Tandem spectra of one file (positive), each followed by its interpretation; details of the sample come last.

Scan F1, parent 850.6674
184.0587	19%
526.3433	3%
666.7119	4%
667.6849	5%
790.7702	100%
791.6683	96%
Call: Best ion formula, uncertain: C50H93NO7P+. A better scan would help confirm this. It comes off at 23.9 min.

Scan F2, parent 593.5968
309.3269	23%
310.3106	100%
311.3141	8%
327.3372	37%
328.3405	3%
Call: [M+H]+ of C38H76N2O2; probably CCCCCCCCCCCCCCCCCC(=O)NCCNC(=O)CCCCCCCCCCCCCCCCC or a near isomer. Likely class: Fatty Acyls. (p = 0.75). It comes off at 24.0 min.
Possible structures for C38H76N2O2 [M+H]+ (probability): CCCCCCCCCCCCCCCCCC(=O)NCCNC(=O)CCCCCCCCCCCCCCCCC, p=0.75; none of these, p=0.25
Peak formulas, by exact mass: m/z 327.3372 C20H43N2O+; m/z 310.3106 C20H40NO+; m/z 309.3269 C20H41N2+

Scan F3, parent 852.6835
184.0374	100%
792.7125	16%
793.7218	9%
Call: Probably PC O-42:4, C50H94NO7P, as [M+H]+. A better scan would help confirm this. (p = 0.75). It comes off at 24.0 min.
Peak formulas, by exact mass: m/z 184.0374 C4H11NO5P+

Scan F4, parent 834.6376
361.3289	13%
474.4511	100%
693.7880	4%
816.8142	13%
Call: The ion is C49H89NO7P+. Likely class: Glycerophospholipids. A better scan would help confirm this. (p = 0.91). It comes off at 24.0 min.
Peak formulas, by exact mass: m/z 474.4511 C28H60NO4+

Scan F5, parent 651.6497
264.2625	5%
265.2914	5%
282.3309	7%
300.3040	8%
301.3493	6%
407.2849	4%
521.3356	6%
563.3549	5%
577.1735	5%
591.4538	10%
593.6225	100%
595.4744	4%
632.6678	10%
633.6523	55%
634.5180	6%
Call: Likely inorganic or metal-containing ion. A better scan would help confirm this. (p = 0.78). It comes off at 24.0 min.

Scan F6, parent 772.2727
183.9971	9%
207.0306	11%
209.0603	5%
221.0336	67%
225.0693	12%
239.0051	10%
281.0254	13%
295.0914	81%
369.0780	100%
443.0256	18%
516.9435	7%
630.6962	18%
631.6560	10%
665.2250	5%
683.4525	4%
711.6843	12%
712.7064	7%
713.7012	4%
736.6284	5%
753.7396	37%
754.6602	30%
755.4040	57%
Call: Likely siloxane background ion. A better scan would help confirm this. (p = 0.93). It comes off at 24.0 min.

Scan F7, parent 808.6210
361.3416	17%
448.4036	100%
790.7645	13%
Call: The ion is C47H87NO7P+. Likely class: Glycerophospholipids. A better scan would help confirm this. (p = 0.97). It comes off at 24.1 min.

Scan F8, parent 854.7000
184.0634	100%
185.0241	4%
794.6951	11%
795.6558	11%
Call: Best ion formula, uncertain: C50H97NO7P+. A better scan would help confirm this. It comes off at 24.1 min.

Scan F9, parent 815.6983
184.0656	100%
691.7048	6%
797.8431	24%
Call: Best ion formula, uncertain: C47H96N2O6P+. It comes off at 24.1 min.

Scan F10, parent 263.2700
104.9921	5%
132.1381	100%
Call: Best ion formula, uncertain: C14H35N2O2+. (p = 0.74). It comes off at 24.1 min.
Peak formulas, by exact mass: m/z 132.1381 C7H18NO+

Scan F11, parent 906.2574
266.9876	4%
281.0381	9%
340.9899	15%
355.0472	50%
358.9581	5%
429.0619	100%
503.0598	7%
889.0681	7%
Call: Likely siloxane background ion. A better scan would help confirm this. (p = 0.93). It comes off at 24.2 min.

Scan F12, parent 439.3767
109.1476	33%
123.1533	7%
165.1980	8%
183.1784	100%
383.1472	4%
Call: Best ion formula, uncertain: C27H51O4+. A better scan would help confirm this. It comes off at 24.4 min.

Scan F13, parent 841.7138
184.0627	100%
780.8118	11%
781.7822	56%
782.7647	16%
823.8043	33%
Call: Best ion formula, uncertain: C49H98N2O6P+. A better scan would help confirm this. It comes off at 24.4 min.

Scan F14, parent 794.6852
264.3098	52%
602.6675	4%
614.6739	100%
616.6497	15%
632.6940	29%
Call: Ion C48H92NO7+, likely [M+H-H2O]+ of C48H93NO8; structure open. Likely class: Sphingolipids. A better scan would help confirm this. (p = 0.92). It comes off at 24.5 min.

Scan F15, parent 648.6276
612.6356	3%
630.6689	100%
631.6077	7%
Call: The ion is C42H82NO3+. A better scan would help confirm this. Some main peaks are unassigned, so the spectrum may be mixed. It comes off at 24.5 min.

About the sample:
Species: Homo sapiens
Mass spectrometer: LTQ Velos ETD
Study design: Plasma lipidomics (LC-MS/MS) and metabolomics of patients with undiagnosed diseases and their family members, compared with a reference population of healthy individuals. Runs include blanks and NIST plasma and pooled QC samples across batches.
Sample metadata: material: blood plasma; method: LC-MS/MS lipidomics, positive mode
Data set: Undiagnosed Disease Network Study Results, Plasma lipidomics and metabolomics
